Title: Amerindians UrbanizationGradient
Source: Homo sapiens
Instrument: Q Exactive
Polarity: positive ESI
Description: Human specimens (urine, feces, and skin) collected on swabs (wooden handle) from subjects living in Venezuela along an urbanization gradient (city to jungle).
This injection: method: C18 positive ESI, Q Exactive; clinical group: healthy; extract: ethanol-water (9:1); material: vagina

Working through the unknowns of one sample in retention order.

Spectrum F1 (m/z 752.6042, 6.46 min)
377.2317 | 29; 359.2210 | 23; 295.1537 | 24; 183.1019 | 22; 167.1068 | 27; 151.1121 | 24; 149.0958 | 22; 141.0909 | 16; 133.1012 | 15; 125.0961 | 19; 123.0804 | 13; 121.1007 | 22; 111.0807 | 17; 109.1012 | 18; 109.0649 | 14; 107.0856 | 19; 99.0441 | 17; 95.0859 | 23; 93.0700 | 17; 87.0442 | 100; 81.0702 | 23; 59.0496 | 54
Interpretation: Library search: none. Candidate ion formulas, none certain: C44H82NO8+, score 0.81. The first would be C44H81NO8 as [M+H]+. Assuming C44H82NO8+: assigned ions: 377.2317 C22H33O5+, 359.2210 C22H31O4+, 295.1537 C16H23O5+, 183.1019 C10H15O3+, 167.1068 C10H15O2+, 151.1121 C10H15O+, 149.0958 C10H13O+, 141.0909 C8H13O2+, 111.0807 C7H11O+, 109.1012 C8H13+, 109.0649 C7H9O+, 107.0856 C8H11+, 99.0441 C5H7O2+, 95.0859 C7H11+, 93.0700 C7H9+, 87.0442 C4H7O2+, 81.0702 C6H9+, 59.0496 C3H7O+.

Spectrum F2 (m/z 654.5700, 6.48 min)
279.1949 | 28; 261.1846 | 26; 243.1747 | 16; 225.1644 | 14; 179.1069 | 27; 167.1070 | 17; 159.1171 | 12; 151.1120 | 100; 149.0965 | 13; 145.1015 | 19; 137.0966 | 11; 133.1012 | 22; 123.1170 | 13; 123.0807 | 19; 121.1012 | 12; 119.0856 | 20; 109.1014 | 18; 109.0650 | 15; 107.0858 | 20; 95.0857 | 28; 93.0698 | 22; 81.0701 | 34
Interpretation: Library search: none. Candidate ion formulas, none certain: C39H76NO6+, score 0.32. Small ions: 159.1171 C12H15+, 151.1120 C10H15O+, 149.0965 C10H13O+, 145.1015 C11H13+, 137.0966 C9H13O+, 123.1170 C9H15+, 119.0856 C9H11+, 109.1014 C8H13+, 109.0650 C7H9O+, 107.0858 C8H11+, 95.0857 C7H11+, 93.0698 C7H9+, 81.0701 C6H9+.

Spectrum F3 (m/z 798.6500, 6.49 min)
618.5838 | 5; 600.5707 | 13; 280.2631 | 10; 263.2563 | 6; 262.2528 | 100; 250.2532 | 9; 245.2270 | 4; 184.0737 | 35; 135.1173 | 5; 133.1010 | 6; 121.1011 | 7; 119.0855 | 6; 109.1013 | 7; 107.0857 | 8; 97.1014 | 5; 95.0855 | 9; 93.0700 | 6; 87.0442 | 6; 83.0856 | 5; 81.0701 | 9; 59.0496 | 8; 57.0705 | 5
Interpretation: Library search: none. Formula: undetermined. Small ions: 135.1173 C10H15+, 119.0855 C9H11+, 109.1013 C8H13+, 107.0857 C8H11+, 97.1014 C7H13+, 95.0855 C7H11+, 93.0700 C7H9+, 87.0442 C4H7O2+, 81.0701 C6H9+, 59.0496 C3H7O+, 57.0705 C4H9+.

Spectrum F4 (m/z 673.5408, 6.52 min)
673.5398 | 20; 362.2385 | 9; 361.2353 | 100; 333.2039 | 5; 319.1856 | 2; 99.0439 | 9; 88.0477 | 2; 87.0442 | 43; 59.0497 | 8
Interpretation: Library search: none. Formula: undetermined. Small ions: 87.0442 C4H7O2+, 59.0497 C3H7O+.

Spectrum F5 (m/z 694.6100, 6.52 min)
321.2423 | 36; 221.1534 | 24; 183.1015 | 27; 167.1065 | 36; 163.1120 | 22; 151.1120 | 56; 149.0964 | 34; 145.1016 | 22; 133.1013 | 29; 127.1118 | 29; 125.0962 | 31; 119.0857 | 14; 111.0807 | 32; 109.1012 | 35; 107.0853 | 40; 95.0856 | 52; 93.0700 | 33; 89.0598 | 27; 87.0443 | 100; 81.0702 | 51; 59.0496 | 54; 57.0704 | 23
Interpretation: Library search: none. Formula: undetermined. Small ions: 151.1120 C10H15O+, 149.0964 C10H13O+, 145.1016 C11H13+, 119.0857 C9H11+, 111.0807 C7H11O+, 109.1012 C8H13+, 107.0853 C8H11+, 95.0856 C7H11+, 93.0700 C7H9+, 89.0598 C4H9O2+, 87.0443 C4H7O2+, 81.0702 C6H9+, 59.0496 C3H7O+, 57.0704 C4H9+. Possible markers: 89.0598 (polyethylene glycol unit).

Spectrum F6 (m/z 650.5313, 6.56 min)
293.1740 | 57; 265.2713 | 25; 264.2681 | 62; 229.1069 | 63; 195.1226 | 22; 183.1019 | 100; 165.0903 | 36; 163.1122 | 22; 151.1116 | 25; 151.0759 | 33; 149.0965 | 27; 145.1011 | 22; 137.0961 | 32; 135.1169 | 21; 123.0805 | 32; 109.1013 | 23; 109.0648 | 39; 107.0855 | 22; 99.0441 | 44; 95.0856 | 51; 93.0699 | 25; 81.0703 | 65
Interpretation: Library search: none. Candidate ion formulas, none certain: C34H72N3O8+, score 0.21. Small ions: 163.1122 C11H15O+, 149.0965 C10H13O+, 145.1011 C11H13+, 135.1169 C10H15+, 109.1013 C8H13+, 107.0855 C8H11+, 95.0856 C7H11+, 93.0699 C7H9+, 81.0703 C6H9+.

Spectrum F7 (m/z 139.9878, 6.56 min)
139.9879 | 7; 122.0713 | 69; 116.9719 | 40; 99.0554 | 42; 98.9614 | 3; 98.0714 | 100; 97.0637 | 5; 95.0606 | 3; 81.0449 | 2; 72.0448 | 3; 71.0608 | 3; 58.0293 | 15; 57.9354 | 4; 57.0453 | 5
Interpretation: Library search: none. Formula: undetermined.

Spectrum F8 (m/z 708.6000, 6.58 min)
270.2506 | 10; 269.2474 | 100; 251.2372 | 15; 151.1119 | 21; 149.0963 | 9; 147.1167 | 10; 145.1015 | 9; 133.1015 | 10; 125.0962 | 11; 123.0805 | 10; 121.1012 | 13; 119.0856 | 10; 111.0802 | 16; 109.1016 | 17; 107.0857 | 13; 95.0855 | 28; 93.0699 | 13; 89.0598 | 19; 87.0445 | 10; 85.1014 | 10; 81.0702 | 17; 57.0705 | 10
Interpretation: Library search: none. Candidate ion formulas, none certain: C39H82NO9+, score 0.18. Small ions: 147.1167 C11H15+, 145.1015 C11H13+, 119.0856 C9H11+, 109.1016 C8H13+, 107.0857 C8H11+, 95.0855 C7H11+, 93.0699 C7H9+, 89.0598 C4H9O2+, 87.0445 C4H7O2+, 85.1014 C6H13+, 81.0702 C6H9+, 57.0705 C4H9+. Possible markers: 89.0598 (polyethylene glycol unit).

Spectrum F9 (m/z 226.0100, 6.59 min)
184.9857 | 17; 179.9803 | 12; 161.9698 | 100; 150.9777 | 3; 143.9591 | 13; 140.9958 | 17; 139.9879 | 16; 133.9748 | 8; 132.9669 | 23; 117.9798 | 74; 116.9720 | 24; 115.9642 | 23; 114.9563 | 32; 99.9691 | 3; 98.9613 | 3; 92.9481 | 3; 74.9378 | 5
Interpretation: Reads as inorganic or metal-containing ion. Confidence 0.80.

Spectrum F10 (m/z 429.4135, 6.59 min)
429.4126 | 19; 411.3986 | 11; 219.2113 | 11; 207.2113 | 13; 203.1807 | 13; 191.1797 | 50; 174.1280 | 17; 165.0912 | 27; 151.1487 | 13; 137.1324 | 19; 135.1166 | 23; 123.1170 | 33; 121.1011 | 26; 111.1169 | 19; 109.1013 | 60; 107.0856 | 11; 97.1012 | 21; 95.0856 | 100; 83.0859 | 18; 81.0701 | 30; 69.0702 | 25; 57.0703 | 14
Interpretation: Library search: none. Formula: undetermined. Small ions: 174.1280 C12H16N+, 151.1487 C11H19+, 137.1324 C10H17+, 135.1166 C10H15+, 123.1170 C9H15+, 111.1169 C8H15+, 109.1013 C8H13+, 107.0856 C8H11+, 97.1012 C7H13+, 95.0856 C7H11+, 83.0859 C6H11+, 81.0701 C6H9+, 69.0702 C5H9+, 57.0703 C4H9+.

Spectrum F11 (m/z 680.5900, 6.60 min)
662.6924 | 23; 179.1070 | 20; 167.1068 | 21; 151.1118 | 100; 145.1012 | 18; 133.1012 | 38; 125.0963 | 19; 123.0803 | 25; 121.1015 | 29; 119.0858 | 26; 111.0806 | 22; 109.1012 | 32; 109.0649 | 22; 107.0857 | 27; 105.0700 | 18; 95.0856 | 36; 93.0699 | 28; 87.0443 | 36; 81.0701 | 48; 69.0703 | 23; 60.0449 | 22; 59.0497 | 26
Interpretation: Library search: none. Formula: undetermined. Small ions: 145.1012 C11H13+, 119.0858 C9H11+, 111.0806 C7H11O+, 109.1012 C8H13+, 107.0857 C8H11+, 105.0700 C8H9+, 95.0856 C7H11+, 93.0699 C7H9+, 87.0443 C4H7O2+, 81.0701 C6H9+, 69.0703 C5H9+, 60.0449 C2H6NO+, 59.0497 C3H7O+.

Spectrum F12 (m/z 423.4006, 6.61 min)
423.4003 | 28 [precursor]; 203.1793 | 30 [C15H23+]; 195.1228 | 43; 177.1647 | 28 [C13H21+]; 163.1480 | 49 [C12H19+]; 161.1323 | 27 [C12H17+]; 149.1329 | 57 [C11H17+]; 135.1169 | 58 [C10H15+]; 123.1169 | 65 [C9H15+]; 121.1011 | 54; 109.1013 | 94 [C8H13+]; 107.0857 | 50 [C8H11+]; 97.1012 | 29 [C7H13+]; 95.0856 | 100 [C7H11+]; 93.0700 | 34 [C7H9+]; 89.0599 | 53; 85.1014 | 32 [C6H13+]; 81.0701 | 75 [C6H9+]; 73.0288 | 51; 71.0860 | 41 [C5H11+]; 69.0702 | 33 [C5H9+]; 57.0704 | 35 [C4H9+]
Interpretation: Ion formula probably C31H51+. A better scan would help confirm this. Confidence 0.85.

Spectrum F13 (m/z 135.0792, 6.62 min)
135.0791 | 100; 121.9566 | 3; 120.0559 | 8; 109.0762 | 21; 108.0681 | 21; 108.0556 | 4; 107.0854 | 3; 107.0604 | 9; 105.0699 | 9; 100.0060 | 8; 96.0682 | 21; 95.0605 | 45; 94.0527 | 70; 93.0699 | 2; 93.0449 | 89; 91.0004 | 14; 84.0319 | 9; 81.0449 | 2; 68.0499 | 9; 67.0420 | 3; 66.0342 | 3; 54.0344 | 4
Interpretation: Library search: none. Formula: undetermined. Precursor loses HCN to 108.0681. Small ions: 107.0604 C6H7N2+, 105.0699 C8H9+, 95.0605 C5H7N2+, 93.0449 C5H5N2+, 68.0499 C4H6N+.

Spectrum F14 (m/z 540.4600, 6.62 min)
522.5244 | 14; 284.2952 | 16 [C18H38NO+]; 211.1330 | 86 [C12H19O3+]; 193.1223 | 84 [C12H17O2+]; 175.1119 | 62 [C12H15O+]; 165.1280 | 10 [C11H17O+]; 157.1013 | 17 [C12H13+]; 151.1113 | 13 [C10H15O+]; 147.1170 | 18 [C11H15+]; 133.1012 | 49; 129.0547 | 20 [C6H9O3+]; 119.0856 | 9 [C9H11+]; 113.0598 | 39 [C6H9O2+]; 105.0699 | 10 [C8H9+]; 101.0599 | 43 [C5H9O2+]; 99.0441 | 100 [C5H7O2+]; 95.0854 | 12 [C7H11+]; 85.0650 | 37 [C5H9O+]; 83.0858 | 11 [C6H11+]; 83.0493 | 8 [C5H7O+]; 81.0701 | 11 [C6H9+]; 55.0547 | 16 [C4H7+]
Interpretation: Ion formula probably C32H62NO5+. Confidence 0.58.

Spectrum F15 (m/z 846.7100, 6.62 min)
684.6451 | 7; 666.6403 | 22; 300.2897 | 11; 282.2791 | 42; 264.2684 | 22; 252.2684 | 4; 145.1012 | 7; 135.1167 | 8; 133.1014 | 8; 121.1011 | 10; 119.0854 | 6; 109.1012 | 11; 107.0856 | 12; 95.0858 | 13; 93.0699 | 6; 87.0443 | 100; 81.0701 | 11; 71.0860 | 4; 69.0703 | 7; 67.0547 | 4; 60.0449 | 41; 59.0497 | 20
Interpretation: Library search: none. Formula: undetermined. Small ions: 145.1012 C11H13+, 135.1167 C10H15+, 119.0854 C9H11+, 109.1012 C8H13+, 107.0856 C8H11+, 95.0858 C7H11+, 93.0699 C7H9+, 87.0443 C4H7O2+, 81.0701 C6H9+, 69.0703 C5H9+, 60.0449 C2H6NO+, 59.0497 C3H7O+.

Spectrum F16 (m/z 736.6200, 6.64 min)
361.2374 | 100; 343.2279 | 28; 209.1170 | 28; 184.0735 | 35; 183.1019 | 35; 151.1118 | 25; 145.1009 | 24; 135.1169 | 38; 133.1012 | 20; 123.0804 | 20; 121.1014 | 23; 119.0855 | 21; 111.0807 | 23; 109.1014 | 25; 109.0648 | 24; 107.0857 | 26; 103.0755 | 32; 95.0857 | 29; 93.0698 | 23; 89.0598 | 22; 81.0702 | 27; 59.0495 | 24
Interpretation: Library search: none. Candidate ion formulas, none certain: C41H87NO7P+, score 0.21. Small ions: 145.1009 C11H13+, 135.1169 C10H15+, 119.0855 C9H11+, 111.0807 C7H11O+, 109.1014 C8H13+, 107.0857 C8H11+, 103.0755 C5H11O2+, 95.0857 C7H11+, 93.0698 C7H9+, 89.0598 C4H9O2+, 81.0702 C6H9+, 59.0495 C3H7O+. Possible markers: 89.0598 (polyethylene glycol unit).

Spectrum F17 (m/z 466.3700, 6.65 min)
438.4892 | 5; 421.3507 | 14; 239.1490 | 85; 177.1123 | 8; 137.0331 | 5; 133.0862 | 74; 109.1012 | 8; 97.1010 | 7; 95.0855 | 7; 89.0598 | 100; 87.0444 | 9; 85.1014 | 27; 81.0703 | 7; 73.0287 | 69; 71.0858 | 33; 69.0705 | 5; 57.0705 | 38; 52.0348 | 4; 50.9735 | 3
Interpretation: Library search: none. Formula: undetermined. Precursor loses CH3NO to 421.3507. Small ions: 109.1012 C8H13+, 97.1010 C7H13+, 95.0855 C7H11+, 89.0598 C4H9O2+, 87.0444 C4H7O2+, 85.1014 C6H13+, 81.0703 C6H9+, 73.0287 C3H5O2+, 71.0858 C5H11+, 57.0705 C4H9+. Possible markers: 89.0598 (polyethylene glycol unit).

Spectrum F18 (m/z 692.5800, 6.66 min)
692.5779 | 20 [precursor]; 295.1899 | 39 [C17H27O4+]; 278.2823 | 19; 277.1797 | 28 [C17H25O3+]; 264.2677 | 32 [C18H34N+]; 195.1014 | 40 [C11H15O3+]; 183.1016 | 100 [C10H15O3+]; 167.1069 | 34 [C10H15O2+]; 165.0912 | 28 [C10H13O2+]; 153.0913 | 27 [C9H13O2+]; 151.1118 | 27 [C10H15O+]; 149.0962 | 28 [C10H13O+]; 133.1014 | 24; 121.1011 | 22; 111.0804 | 21 [C7H11O+]; 109.1011 | 36 [C8H13+]; 107.0855 | 27 [C8H11+]; 95.0854 | 47 [C7H11+]; 93.0699 | 32 [C7H9+]; 87.0442 | 48 [C4H7O2+]; 81.0701 | 34 [C6H9+]; 59.0497 | 29 [C3H7O+]
Interpretation: Ion formula probably C42H78NO6+. A better scan would help confirm this. Confidence 0.67.

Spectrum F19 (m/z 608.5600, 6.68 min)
572.5405 | 5 [C38H70NO2+ (2 H2O lost)]; 280.2634 | 10 [C18H34NO+]; 263.2563 | 6; 262.2529 | 100 [C18H32N+]; 250.2531 | 14 [C17H32N+]; 245.2265 | 5 [C18H29+]; 135.1168 | 5 [C10H15+]; 133.1013 | 4; 121.1011 | 8; 119.0856 | 4 [C9H11+]; 109.1013 | 4 [C8H13+]; 107.0854 | 7 [C8H11+]; 105.0699 | 4 [C8H9+]; 97.1014 | 2; 96.0807 | 2; 95.0855 | 8 [C7H11+]; 94.0651 | 7 [C6H8N+]; 93.0699 | 7 [C7H9+]; 83.0857 | 4; 81.0702 | 8 [C6H9+]; 79.0546 | 4; 67.0547 | 4 [C5H7+]
Interpretation: Tentatively the lipid Cer 38:2;O3 (C38H73NO4, [M+H]+). Confidence 0.91.

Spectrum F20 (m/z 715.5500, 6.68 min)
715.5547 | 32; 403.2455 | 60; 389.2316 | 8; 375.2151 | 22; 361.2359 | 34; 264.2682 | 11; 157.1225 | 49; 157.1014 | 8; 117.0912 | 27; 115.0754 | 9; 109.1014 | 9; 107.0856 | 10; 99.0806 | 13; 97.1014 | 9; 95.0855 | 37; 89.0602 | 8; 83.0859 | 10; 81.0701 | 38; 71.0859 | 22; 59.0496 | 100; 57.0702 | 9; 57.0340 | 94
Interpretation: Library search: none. Formula: undetermined. Small ions: 157.1014 C12H13+, 117.0912 C6H13O2+, 109.1014 C8H13+, 107.0856 C8H11+, 97.1014 C7H13+, 95.0855 C7H11+, 89.0602 C4H9O2+, 83.0859 C6H11+, 81.0701 C6H9+, 71.0859 C5H11+, 59.0496 C3H7O+, 57.0702 C4H9+, 57.0340 C3H5O+.

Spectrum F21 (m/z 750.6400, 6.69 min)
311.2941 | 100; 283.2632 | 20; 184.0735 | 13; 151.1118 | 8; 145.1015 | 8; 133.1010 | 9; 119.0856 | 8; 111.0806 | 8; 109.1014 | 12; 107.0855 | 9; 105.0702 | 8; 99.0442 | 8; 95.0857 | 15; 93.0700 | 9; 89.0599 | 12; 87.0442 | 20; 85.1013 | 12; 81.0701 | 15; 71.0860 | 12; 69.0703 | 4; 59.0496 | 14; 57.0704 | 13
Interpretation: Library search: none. Candidate ion formulas, none certain: C49H84NO4+, score 0.70. The first would be C49H80O4 as [M+NH4]+. Assuming C49H84NO4+: fragment formulas: 311.2941 C20H39O2+, 283.2632 C18H35O2+, 151.1118 C10H15O+, 145.1015 C11H13+, 119.0856 C9H11+, 111.0806 C7H11O+, 109.1014 C8H13+, 107.0855 C8H11+, 105.0702 C8H9+, 99.0442 C5H7O2+, 95.0857 C7H11+, 93.0700 C7H9+, 87.0442 C4H7O2+, 85.1013 C6H13+, 81.0701 C6H9+, 71.0860 C5H11+, 69.0703 C5H9+, 59.0496 C3H7O+, 57.0704 C4H9+.

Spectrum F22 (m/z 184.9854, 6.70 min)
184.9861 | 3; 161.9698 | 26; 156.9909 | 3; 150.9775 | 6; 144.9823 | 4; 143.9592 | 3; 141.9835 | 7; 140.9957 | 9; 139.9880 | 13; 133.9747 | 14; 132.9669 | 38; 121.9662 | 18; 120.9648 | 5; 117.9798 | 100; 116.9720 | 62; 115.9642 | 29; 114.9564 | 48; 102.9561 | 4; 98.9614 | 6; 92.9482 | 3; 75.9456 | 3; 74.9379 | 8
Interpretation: Reads as inorganic or metal-containing ion. Confidence 0.80.
